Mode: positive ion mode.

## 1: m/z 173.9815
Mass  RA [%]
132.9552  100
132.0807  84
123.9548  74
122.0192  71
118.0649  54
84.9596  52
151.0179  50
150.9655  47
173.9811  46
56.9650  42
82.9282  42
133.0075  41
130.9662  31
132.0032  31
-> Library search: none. No formula scored well. Observed at 5.9 min.

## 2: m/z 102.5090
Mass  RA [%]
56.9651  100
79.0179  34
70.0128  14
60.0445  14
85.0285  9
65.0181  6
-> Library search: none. No formula scored well. Observed at 5.9 min.

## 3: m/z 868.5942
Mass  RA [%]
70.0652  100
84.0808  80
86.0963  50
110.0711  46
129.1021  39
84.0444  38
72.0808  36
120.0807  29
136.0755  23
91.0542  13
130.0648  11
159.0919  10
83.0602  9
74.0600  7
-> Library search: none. No formula scored well. Fragments with one fitting formula: 159.0919 C10H11N2+, 136.0755 C8H10NO+, 130.0648 C9H8N+, 129.1021 C6H13N2O+, 120.0807 C8H10N+, 110.0711 C5H8N3+, 91.0542 C7H7+, 86.0963 C5H12N+, 84.0808 C5H10N+, 84.0444 C4H6NO+, 83.0602 C4H7N2+, 74.0600 C3H8NO+, 72.0808 C4H10N+, 70.0652 C4H8N+. Often a marker: 136.0755 (tyrosine immonium), 120.0807 (phenylalanine immonium), 110.0711 (histidine immonium); isomers are possible. Observed at 5.9 min.

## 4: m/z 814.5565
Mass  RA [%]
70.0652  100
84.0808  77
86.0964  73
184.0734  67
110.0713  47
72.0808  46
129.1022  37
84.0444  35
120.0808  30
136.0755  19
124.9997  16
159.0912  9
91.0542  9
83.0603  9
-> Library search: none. No formula scored well. Fragments with one fitting formula: 159.0912 C10H11N2+, 136.0755 C8H10NO+, 129.1022 C6H13N2O+, 120.0808 C8H10N+, 110.0713 C5H8N3+, 91.0542 C7H7+, 86.0964 C5H12N+, 84.0808 C5H10N+, 84.0444 C4H6NO+, 83.0603 C4H7N2+, 72.0808 C4H10N+, 70.0652 C4H8N+. Often a marker: 136.0755 (tyrosine immonium), 120.0808 (phenylalanine immonium), 110.0713 (histidine immonium); isomers are possible. Observed at 5.9 min.

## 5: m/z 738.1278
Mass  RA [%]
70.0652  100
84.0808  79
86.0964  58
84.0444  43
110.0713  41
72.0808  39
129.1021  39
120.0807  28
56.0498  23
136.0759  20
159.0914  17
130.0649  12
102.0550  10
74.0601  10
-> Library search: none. No formula scored well. Fragments with one fitting formula: 159.0914 C10H11N2+, 136.0759 C8H10NO+, 130.0649 C9H8N+, 129.1021 C6H13N2O+, 120.0807 C8H10N+, 110.0713 C5H8N3+, 102.0550 C4H8NO2+, 86.0964 C5H12N+, 84.0808 C5H10N+, 84.0444 C4H6NO+, 74.0601 C3H8NO+, 72.0808 C4H10N+, 70.0652 C4H8N+, 56.0498 C3H6N+. Often a marker: 159.0914 (tryptophan immonium), 136.0759 (tyrosine immonium), 120.0807 (phenylalanine immonium); isomers are possible. Observed at 6.0 min.

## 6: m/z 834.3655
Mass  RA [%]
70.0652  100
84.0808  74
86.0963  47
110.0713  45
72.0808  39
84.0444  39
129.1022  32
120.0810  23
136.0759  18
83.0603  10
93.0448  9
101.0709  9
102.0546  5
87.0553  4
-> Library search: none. No formula scored well. Fragments with one fitting formula: 136.0759 C8H10NO+, 129.1022 C6H13N2O+, 120.0810 C8H10N+, 110.0713 C5H8N3+, 101.0709 C4H9N2O+, 93.0448 C5H5N2+, 86.0963 C5H12N+, 84.0808 C5H10N+, 84.0444 C4H6NO+, 83.0603 C4H7N2+, 72.0808 C4H10N+, 70.0652 C4H8N+. Often a marker: 136.0759 (tyrosine immonium), 120.0810 (phenylalanine immonium), 110.0713 (histidine immonium); isomers are possible. Observed at 6.0 min.

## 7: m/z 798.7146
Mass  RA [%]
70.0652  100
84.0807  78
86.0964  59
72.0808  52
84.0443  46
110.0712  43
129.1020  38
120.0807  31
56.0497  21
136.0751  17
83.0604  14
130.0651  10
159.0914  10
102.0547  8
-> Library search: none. No formula scored well. Fragments with one fitting formula: 159.0914 C10H11N2+, 136.0751 C8H10NO+, 130.0651 C9H8N+, 129.1020 C6H13N2O+, 120.0807 C8H10N+, 110.0712 C5H8N3+, 102.0547 C4H8NO2+, 86.0964 C5H12N+, 84.0807 C5H10N+, 84.0443 C4H6NO+, 83.0604 C4H7N2+, 72.0808 C4H10N+, 70.0652 C4H8N+, 56.0497 C3H6N+. Often a marker: 136.0751 (tyrosine immonium), 120.0807 (phenylalanine immonium), 110.0712 (histidine immonium); isomers are possible. Observed at 6.1 min.

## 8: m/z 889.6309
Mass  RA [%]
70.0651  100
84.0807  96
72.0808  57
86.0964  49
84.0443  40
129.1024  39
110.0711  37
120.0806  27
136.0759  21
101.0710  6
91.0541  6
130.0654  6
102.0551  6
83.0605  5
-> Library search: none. No formula scored well. Fragments with one fitting formula: 136.0759 C8H10NO+, 130.0654 C9H8N+, 129.1024 C6H13N2O+, 120.0806 C8H10N+, 110.0711 C5H8N3+, 102.0551 C4H8NO2+, 101.0710 C4H9N2O+, 91.0541 C7H7+, 86.0964 C5H12N+, 84.0807 C5H10N+, 84.0443 C4H6NO+, 83.0605 C4H7N2+, 72.0808 C4H10N+, 70.0651 C4H8N+. Often a marker: 136.0759 (tyrosine immonium), 120.0806 (phenylalanine immonium), 110.0711 (histidine immonium); isomers are possible. Observed at 6.1 min.

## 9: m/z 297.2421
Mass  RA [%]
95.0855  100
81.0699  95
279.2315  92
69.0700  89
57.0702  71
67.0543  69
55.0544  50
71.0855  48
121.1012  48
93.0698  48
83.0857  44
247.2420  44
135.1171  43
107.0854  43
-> Probably FA 18:2;O, C18H32O3, as [M+H]+. Observed at 6.3 min.
Annotated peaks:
  279.2315 C18H31O2+ (loss of H2O)
  135.1171 C10H15+
  121.1012 C9H13+
  107.0854 C8H11+
  95.0855 C7H11+
  93.0698 C7H9+
  83.0857 C6H11+
  81.0699 C6H9+
  71.0855 C5H11+
  69.0700 C5H9+
  67.0543 C5H7+
  57.0702 C4H9+
  55.0544 C4H7+

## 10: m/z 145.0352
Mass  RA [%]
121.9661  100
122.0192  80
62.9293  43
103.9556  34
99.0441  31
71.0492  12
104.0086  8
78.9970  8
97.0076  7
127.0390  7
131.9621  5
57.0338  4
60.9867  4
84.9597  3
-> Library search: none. No formula scored well. Fragments with one fitting formula: 99.0441 C5H7O2+, 71.0492 C4H7O+. Observed at 7.5 min.

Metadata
Organism or sample type: Mus musculus
Instrument: Q Exactive
Preparation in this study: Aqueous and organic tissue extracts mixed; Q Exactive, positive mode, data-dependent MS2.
Extract: aqueous and organic extracts mixed
Material: oesophagus tissue
Method: Q Exactive, positive mode, ddMS2
Study: Mice GIMap Oesophagus Positive
